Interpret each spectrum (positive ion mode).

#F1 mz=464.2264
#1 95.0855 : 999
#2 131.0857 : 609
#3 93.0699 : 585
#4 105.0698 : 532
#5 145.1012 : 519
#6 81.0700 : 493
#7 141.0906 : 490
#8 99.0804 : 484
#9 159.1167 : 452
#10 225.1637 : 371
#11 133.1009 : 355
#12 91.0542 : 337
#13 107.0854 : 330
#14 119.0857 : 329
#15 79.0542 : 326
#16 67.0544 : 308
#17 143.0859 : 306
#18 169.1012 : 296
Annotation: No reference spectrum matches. Ranked ion formulas (unconfirmed): C24H34NO8+ (score 0.48, explains 96%). Low-mass fragments fit 169.1012 C13H13+, 159.1167 C12H15+, 145.1012 C11H13+, 143.0859 C11H11+, 141.0906 C8H13O2+, 133.1009 C10H13+, 131.0857 C10H11+, 119.0857 C9H11+, 107.0854 C8H11+, 105.0698 C8H9+, 99.0804 C6H11O+, 95.0855 C7H11+, 93.0699 C7H9+, 91.0542 C7H7+, 81.0700 C6H9+, 79.0542 C6H7+, 67.0544 C5H7+. RT = 259 s

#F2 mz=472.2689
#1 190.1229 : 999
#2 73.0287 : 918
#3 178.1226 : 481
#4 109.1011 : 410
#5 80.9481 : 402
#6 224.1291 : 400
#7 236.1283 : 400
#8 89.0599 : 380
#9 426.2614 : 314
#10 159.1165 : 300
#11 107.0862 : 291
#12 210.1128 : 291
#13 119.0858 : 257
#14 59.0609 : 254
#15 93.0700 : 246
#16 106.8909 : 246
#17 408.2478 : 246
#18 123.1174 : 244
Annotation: Tentative composition C27H38NO6+. (p = 0.80). RT = 252 s.
Peaks: 73.0287 C3H5O2+; 93.0700 C7H9+; 107.0862 C8H11+; 109.1011 C8H13+; 119.0858 C9H11+; 123.1174 C9H15+; 159.1165 C12H15+; 178.1226 C11H16NO+; 190.1229 C12H16NO+; 210.1128 C11H16NO3+; 236.1283 C13H18NO3+

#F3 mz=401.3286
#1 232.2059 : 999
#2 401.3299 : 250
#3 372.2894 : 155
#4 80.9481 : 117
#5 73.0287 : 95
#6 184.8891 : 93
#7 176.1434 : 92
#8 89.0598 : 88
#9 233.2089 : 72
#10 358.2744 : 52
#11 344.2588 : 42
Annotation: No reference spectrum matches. No formula scored well. Low-mass fragments fit 89.0598 C4H9O2+, 73.0287 C3H5O2+. RT = 348 s

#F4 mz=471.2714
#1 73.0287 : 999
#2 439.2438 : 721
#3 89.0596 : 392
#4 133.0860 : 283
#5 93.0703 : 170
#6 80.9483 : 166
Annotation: Tentative composition C26H40NaO6+. (p = 0.73). RT = 266 s.
Peaks: 73.0287 C3H5O2+; 93.0703 C7H9+; 439.2438 C25H36NaO5+ (CH4O lost)

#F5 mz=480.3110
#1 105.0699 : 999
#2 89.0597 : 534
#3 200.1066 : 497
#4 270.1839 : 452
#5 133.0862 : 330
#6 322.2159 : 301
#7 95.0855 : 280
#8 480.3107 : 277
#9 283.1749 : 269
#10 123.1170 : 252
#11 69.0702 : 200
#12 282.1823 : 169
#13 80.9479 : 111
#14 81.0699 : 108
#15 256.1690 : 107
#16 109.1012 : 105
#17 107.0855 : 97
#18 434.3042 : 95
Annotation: Tentative composition C30H42NO4+. (p = 0.59). RT = 291 s.
Peaks: 69.0702 C5H9+; 81.0699 C6H9+; 95.0855 C7H11+; 105.0699 C8H9+; 107.0855 C8H11+; 109.1012 C8H13+; 123.1170 C9H15+; 200.1066 C13H14NO+; 256.1690 C17H22NO+; 282.1823 C16H26O4+•; 322.2159 C22H28NO+; 434.3042 C29H40NO2+ (CH2O2 lost); 480.3107 C30H42NO4+ precursor

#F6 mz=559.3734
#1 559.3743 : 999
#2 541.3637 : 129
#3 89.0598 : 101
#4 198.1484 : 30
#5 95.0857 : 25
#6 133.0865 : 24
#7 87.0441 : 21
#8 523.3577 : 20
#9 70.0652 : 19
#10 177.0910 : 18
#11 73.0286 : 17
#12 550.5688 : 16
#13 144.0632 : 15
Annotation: Tentative composition C32H51N2O6+. (p = 0.60). RT = 201 s.
Candidates for C32H50N2O6 [M+H]+, with the chance of each: CC1CCC2(OC1)OC1CC3C4CCC5CC(NC(=O)CC(=O)NCCO)CCC5(C)C4CC(=O)C3(C)C1C2C, p=0.11; something else, p=0.89
Peaks: 70.0652 C4H8N+; 73.0286 C3H5O2+; 87.0441 C4H7O2+; 95.0857 C7H11+; 177.0910 C11H13O2+; 198.1484 C11H20NO2+; 541.3637 C32H49N2O5+ (H2O lost); 559.3743 C32H51N2O6+ precursor

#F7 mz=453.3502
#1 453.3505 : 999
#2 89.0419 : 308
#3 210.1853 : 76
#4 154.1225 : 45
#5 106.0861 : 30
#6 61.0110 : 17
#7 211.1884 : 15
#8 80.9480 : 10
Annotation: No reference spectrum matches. Ranked ion formulas (unconfirmed): C26H49N2O2S+ (score 0.24, explains 78%). Low-mass fragments fit 154.1225 C9H16NO+, 106.0861 C4H12NO2+. RT = 244 s

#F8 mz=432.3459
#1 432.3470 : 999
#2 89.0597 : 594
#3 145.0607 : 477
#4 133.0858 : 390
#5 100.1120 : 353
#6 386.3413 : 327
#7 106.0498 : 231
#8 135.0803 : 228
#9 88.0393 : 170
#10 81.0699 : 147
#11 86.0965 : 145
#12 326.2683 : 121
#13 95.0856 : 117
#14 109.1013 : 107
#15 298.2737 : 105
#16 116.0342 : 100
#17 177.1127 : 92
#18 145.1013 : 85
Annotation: Tentative composition C27H46NO3+. (p = 0.82). RT = 259 s.
Peaks: 81.0699 C6H9+; 86.0965 C5H12N+; 88.0393 C3H6NO2+; 95.0856 C7H11+; 100.1120 C6H14N+; 106.0498 C3H8NO3+; 109.1013 C8H13+; 116.0342 C4H6NO3+; 135.0803 C9H11O+; 145.1013 C11H13+; 298.2737 C18H36NO2+; 326.2683 C19H36NO3+; 386.3413 C26H44NO+ (CH2O2 lost); 432.3470 C27H46NO3+ precursor

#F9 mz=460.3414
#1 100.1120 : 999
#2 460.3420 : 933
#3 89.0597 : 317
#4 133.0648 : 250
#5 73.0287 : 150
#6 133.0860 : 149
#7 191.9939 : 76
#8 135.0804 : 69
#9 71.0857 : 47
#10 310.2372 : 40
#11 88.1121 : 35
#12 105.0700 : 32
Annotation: Tentative composition C28H46NO4+. (p = 0.84). RT = 254 s.
Candidates for C28H45NO4 [M+H]+, with the chance of each: CCCCC(NC)C(=O)OC1CC2(C)C(C(C)=O)CCC2C2CCC3CC4OC4CC3(C)C12, p=0.38; CCCCN(C)CC(=O)OC1CC2(C)C(C(C)=O)CCC2C2CCC3CC4OC4CC3(C)C12, p=0.19; something else, p=0.43
Peaks: 71.0857 C5H11+; 73.0287 C3H5O2+; 100.1120 C6H14N+; 133.0648 C9H9O+; 135.0804 C9H11O+; 310.2372 C18H32NO3+; 460.3420 C28H46NO4+ precursor

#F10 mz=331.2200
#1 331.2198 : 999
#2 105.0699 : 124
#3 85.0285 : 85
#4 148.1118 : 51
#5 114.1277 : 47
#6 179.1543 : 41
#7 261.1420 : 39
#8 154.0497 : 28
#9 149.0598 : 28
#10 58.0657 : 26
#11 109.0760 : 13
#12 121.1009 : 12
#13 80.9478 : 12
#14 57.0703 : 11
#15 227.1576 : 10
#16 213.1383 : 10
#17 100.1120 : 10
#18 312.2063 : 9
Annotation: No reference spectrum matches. No formula scored well. Low-mass fragments fit 148.1118 C10H14N+, 121.1009 C9H13+, 114.1277 C7H16N+, 109.0760 C6H9N2+, 105.0699 C8H9+, 100.1120 C6H14N+, 85.0285 C4H5O2+, 58.0657 C3H8N+, 57.0703 C4H9+. RT = 202 s

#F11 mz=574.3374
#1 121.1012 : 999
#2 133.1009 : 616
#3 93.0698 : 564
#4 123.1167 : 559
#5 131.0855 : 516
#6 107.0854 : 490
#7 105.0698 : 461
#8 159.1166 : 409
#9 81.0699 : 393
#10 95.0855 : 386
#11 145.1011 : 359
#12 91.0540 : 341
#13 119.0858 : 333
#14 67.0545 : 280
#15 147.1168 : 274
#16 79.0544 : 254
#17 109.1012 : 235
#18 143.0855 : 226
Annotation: Tentative composition C32H48NO8+. (p = 0.53). RT = 244 s.
Peaks: 67.0545 C5H7+; 79.0544 C6H7+; 81.0699 C6H9+; 91.0540 C7H7+; 93.0698 C7H9+; 95.0855 C7H11+; 105.0698 C8H9+; 107.0854 C8H11+; 109.1012 C8H13+; 119.0858 C9H11+; 121.1012 C9H13+; 123.1167 C9H15+; 131.0855 C10H11+; 133.1009 C10H13+; 143.0855 C11H11+; 145.1011 C11H13+; 147.1168 C11H15+; 159.1166 C12H15+

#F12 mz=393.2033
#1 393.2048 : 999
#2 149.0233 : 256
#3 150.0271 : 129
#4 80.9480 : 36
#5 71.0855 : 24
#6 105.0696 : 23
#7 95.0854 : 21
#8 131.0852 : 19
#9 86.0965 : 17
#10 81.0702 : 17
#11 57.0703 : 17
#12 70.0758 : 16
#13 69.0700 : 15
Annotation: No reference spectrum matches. No formula scored well. Low-mass fragments fit 131.0852 C10H11+, 105.0696 C8H9+, 95.0854 C7H11+, 86.0965 C5H12N+, 81.0702 C6H9+, 71.0855 C5H11+, 69.0700 C5H9+, 57.0703 C4H9+. RT = 237 s

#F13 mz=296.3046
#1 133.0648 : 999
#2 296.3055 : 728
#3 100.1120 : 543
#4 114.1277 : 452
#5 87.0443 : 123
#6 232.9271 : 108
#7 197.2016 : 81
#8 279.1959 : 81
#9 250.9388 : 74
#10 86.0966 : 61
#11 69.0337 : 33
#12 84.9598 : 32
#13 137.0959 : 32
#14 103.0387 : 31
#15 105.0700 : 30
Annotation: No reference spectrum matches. No formula scored well. Low-mass fragments fit 114.1277 C7H16N+, 100.1120 C6H14N+, 87.0443 C4H7O2+, 86.0966 C5H12N+. RT = 225 s

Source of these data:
Source given for the study: environmental samples
Mass spectrometer: Q Exactive
Preparation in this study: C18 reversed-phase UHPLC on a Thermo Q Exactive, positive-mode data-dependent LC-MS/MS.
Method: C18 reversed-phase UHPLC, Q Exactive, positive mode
Study: EMP 500 Metabolomics
